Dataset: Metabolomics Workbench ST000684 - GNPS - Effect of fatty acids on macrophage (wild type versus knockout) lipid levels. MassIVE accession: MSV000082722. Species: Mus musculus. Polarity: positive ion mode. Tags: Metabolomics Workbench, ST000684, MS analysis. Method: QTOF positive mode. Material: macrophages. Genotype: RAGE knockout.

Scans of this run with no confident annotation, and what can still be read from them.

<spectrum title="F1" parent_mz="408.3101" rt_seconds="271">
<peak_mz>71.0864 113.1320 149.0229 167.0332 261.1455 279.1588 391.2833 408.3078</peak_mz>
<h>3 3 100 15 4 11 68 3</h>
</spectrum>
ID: Neutral losses: NH3 to 391.2833. Main product ions: 391.2833 C24H39O4+, 279.1588 C16H23O4+, 167.0332 C8H7O4+, 149.0229 C8H5O3+. C24H42NO4+; most likely C24H38O4 as [M+NH4]+. No structure assigned. Likely class: Benzene and substituted derivatives. Confidence 0.87.
Structure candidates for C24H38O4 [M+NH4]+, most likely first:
  Bis(2-ethylhexyl) terephthalate, CCCCC(CC)COC(=O)c1ccc(C(=O)OCC(CC)CCCC)cc1 (0.30)
  bis(2-ethylhexyl) benzene-1,3-dicarboxylate, CCCCC(CC)COC(=O)c1cccc(C(=O)OCC(CC)CCCC)c1 (0.09)
  dioctyl benzene-1,4-dicarboxylate, CCCCCCCCOC(=O)c1ccc(C(=O)OCCCCCCCC)cc1 (0.06)
  bis(6-methylheptyl) benzene-1,3-dicarboxylate, CC(C)CCCCCOC(=O)c1cccc(C(=O)OCCCCCC(C)C)c1 (0.04)
  dioctyl benzene-1,3-dicarboxylate, CCCCCCCCOC(=O)c1cccc(C(=O)OCCCCCCCC)c1 (0.04)
  none of these (0.47)

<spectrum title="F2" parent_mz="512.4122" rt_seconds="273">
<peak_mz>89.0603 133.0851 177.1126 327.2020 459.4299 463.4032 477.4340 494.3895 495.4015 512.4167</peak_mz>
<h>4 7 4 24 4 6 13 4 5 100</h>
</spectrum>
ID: Tentative composition C26H58NO8+. A better scan would help confirm this.

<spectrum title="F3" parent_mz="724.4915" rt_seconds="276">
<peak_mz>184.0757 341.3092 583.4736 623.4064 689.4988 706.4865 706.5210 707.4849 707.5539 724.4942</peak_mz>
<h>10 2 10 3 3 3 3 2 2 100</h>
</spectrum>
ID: Neutral losses: C2H8NO4P to 583.4736. Tentative composition C40H71NO8P+. Likely class: Glycerophospholipids. Confidence 0.84.

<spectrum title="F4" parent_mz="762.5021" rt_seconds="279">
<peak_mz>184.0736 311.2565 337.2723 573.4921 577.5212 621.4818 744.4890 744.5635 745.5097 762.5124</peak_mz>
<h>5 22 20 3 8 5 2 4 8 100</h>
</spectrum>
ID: Neutral losses: H2O to 744.4890, C2H8NO4P to 621.4818. Main product ions: 577.5212 C37H69O4+, 337.2723 C21H37O3+, 311.2565 C19H35O3+. Tentative composition C43H73NO8P+. Confidence 0.59.

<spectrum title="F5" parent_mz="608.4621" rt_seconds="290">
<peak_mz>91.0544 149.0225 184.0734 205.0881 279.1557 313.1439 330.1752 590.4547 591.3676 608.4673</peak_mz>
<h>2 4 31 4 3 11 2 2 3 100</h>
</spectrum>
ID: Peaks explained: 590.4547 C32H65NO6P+, 184.0734 C5H15NO4P+, 149.0225 C8H5O3+, 91.0544 C7H7+. Tentatively the lipid LPC 24:0 (C32H66NO7P, [M+H]+). Confidence 0.51.

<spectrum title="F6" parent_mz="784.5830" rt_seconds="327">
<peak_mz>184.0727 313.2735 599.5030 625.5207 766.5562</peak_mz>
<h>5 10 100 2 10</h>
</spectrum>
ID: Assigned ions: 599.5030 C39H67O4+, 313.2735 C19H37O3+, 184.0727 C5H15NO4P+. Tentative composition C44H83NO8P+. Confidence 0.61.

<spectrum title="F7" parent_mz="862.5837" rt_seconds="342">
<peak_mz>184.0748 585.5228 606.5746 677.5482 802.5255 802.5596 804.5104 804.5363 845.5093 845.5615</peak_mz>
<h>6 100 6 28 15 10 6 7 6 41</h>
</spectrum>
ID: Probably PI O-36:4, C45H81O12P, as [M+NH4]+. Confidence 0.81.

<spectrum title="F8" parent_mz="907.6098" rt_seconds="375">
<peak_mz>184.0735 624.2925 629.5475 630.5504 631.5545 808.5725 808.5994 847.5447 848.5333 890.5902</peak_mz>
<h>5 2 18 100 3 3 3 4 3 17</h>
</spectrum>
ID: Tentatively the lipid PI 38:3 (C47H85O13P, [M+NH4]+). The selected precursor is its M+1 isotope peak. Confidence 0.53.

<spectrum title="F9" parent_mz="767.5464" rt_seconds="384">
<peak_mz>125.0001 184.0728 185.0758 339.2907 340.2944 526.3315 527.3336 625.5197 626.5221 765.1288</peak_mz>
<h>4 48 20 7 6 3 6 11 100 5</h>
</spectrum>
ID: Tentative composition C43H77NO8P+. The selected precursor is its M+1 isotope peak. Confidence 0.82.

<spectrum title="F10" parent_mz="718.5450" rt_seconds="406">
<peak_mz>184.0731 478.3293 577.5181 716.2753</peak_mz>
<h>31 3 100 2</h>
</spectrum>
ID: Main product ions: 577.5181 C37H69O4+, 184.0731 C5H15NO4P+. Tentative composition C39H77NO8P+. Likely class: Glycerophospholipids. Confidence 0.80.

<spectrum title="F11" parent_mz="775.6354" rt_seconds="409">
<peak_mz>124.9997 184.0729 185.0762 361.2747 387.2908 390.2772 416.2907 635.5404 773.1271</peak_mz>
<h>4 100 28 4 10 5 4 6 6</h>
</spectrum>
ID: Probably SM 38:1;O3, C43H88N2O7P, as [M]+. Confidence 0.83.

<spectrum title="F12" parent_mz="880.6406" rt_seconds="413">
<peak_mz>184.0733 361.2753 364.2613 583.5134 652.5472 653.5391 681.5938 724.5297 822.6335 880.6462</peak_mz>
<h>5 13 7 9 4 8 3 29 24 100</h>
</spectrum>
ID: Tentative composition C48H92NNaO9P+. Another ion of the same compound would help confirm this. Confidence 0.52.

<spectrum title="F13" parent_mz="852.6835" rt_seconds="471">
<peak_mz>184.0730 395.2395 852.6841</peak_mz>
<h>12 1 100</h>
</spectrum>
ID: Probably PC O-42:4, C50H94NO7P, as [M+H]+. A better scan would help confirm this. Confidence 0.75.

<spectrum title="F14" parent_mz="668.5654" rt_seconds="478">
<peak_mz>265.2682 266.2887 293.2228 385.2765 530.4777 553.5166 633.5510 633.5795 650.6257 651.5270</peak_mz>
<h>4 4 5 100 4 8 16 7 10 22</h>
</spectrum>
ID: Tentative composition C43H74NO4+. A better scan would help confirm this. Confidence 0.54.

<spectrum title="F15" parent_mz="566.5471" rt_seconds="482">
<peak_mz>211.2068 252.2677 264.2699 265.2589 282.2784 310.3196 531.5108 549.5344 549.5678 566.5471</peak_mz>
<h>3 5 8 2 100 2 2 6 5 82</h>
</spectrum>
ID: Main product ions: 282.2784 C18H36NO+, 264.2699 C18H34N+, 252.2677 C17H34N+. C36H72NO3+; most likely C36H71NO3 as [M+H]+. No structure assigned. Confidence 0.73.

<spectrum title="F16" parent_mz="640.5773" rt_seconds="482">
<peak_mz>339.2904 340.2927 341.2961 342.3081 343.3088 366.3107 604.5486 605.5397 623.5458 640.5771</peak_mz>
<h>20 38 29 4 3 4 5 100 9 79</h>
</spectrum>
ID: Neutral losses: H2O + NH3 to 605.5397. Tentative composition C39H76NO5+. Likely class: Glycerolipids. The selected precursor is its M+2 isotope peak. Confidence 0.90.

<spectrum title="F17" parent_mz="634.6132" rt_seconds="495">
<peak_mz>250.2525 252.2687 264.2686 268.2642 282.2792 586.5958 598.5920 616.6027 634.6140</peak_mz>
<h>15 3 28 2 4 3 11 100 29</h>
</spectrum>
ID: Neutral losses: H2O to 616.6027, 2 H2O to 598.5920. Tentatively the lipid Cer 41:2;O2 (C41H79NO3, [M+H]+). A better scan would help confirm this. Confidence 0.66.

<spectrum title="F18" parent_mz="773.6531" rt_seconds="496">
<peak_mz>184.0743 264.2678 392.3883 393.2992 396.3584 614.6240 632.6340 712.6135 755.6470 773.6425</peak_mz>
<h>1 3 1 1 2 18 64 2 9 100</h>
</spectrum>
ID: Neutral losses: C2H8NO4P to 632.6340. Assigned ions: 755.6470 C44H88N2O5P+, 632.6340 C42H82NO2+, 614.6240 C42H80NO+, 264.2678 C18H34N+. Tentatively the lipid PE-Cer 42:1;O2 (C44H89N2O6P, [M+H]+). Confidence 0.70.

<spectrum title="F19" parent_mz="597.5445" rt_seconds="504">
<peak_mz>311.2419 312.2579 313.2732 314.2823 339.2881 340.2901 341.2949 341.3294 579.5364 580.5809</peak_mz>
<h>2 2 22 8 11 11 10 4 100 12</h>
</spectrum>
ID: Neutral losses: H2O to 579.5364. C37H73O5+; most likely C37H72O5 as [M+H]+. No structure assigned. Likely class: Glycerolipids. Confidence 0.94.

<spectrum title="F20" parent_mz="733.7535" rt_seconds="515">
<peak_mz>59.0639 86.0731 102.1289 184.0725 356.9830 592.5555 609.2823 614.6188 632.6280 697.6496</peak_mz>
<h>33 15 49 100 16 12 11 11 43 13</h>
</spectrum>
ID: By mass alone: 102.1289 C6H16N+.

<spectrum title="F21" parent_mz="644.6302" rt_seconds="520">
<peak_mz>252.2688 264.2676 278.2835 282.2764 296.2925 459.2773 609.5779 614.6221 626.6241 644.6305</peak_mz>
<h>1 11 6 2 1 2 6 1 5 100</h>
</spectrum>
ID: C43H82NO2+; most likely C43H83NO3 as [M+H-H2O]+. No structure assigned. Likely class: Sphingolipids. A better scan would help confirm this. Confidence 0.87.

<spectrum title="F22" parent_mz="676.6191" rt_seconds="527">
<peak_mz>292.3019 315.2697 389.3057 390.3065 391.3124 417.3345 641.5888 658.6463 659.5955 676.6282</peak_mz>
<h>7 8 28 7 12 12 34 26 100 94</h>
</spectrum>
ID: Neutral losses: NH3 to 659.5955. Tentative composition C43H82NO4+.

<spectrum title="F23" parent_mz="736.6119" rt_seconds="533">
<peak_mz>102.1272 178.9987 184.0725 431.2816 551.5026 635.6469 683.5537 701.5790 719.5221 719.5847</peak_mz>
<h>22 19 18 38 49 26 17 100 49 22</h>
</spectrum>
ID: Neutral losses: NH3 to 719.5847. By mass alone: 102.1272 C6H16N+.

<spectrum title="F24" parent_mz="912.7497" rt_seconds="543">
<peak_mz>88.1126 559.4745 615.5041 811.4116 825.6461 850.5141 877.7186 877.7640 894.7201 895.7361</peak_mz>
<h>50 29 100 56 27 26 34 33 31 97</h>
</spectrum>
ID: Tentative composition C57H100NO7+. The selected precursor is its M+2 isotope peak.

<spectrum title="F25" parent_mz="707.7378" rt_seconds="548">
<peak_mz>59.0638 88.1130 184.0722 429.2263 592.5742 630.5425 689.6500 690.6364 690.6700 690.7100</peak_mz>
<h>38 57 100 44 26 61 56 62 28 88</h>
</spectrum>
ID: Neutral losses: NH3 to 690.7100. By mass alone: 88.1130 C5H14N+.

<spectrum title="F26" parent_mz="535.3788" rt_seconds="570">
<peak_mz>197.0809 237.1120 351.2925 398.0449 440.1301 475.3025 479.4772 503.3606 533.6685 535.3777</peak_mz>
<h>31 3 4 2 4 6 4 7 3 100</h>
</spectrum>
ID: Candidate ion formulas, none certain: C27H55N2O6S+ (score 0.08, explains 70%).

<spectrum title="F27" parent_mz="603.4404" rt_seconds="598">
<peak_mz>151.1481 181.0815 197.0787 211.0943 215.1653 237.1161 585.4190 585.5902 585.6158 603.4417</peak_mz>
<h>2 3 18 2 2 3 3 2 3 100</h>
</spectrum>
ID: By mass alone: 151.1481 C11H19+.

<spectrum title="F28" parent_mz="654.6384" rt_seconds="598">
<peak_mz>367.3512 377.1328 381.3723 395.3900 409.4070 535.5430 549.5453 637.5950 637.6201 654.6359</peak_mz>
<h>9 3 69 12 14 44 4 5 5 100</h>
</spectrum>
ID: Candidate ion formulas, none certain: C41H84NO4+ (score 0.68, explains 63%). Under C41H84NO4+: peaks explained: 535.5430 C36H71O2+, 381.3723 C25H49O2+.

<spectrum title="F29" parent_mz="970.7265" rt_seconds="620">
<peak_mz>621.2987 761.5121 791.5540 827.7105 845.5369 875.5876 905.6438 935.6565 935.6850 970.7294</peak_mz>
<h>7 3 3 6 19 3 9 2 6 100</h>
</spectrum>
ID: Neutral losses: H2O + NH3 to 935.6850.

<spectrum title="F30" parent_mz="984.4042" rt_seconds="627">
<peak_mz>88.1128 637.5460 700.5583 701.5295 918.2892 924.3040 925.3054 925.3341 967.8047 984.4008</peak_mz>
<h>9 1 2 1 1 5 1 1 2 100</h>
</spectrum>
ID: Neutral losses: C3H9N to 925.3341. By mass alone: 88.1128 C5H14N+.

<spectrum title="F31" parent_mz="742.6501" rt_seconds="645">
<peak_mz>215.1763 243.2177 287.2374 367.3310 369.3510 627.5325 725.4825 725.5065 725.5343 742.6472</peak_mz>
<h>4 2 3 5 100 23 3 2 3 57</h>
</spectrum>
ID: Ion formula C51H84NO2+; adduct and structure open. Likely class: Steroids and steroid derivatives. A better scan would help confirm this. Confidence 0.95.

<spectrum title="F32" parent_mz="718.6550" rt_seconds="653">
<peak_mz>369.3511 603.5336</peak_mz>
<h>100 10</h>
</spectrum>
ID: Tentatively the lipid CE 22:4 (C49H80O2, [M+NH4]+). Confidence 0.69.

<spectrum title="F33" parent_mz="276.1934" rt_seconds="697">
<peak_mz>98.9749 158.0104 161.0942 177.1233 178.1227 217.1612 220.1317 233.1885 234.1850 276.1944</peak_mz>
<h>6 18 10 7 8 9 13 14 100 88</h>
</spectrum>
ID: Neutral losses: HNCO to 233.1885, C4H8 to 220.1317.

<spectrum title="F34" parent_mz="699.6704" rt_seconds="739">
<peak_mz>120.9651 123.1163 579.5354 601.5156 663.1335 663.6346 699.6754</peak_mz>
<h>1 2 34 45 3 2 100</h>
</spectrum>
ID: Likely inorganic or metal-containing ion. Confidence 0.80.

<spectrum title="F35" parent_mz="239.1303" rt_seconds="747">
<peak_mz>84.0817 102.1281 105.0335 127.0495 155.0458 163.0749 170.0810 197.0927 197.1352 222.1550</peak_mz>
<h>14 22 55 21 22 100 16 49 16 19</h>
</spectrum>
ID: By mass alone: 84.0817 C5H10N+.
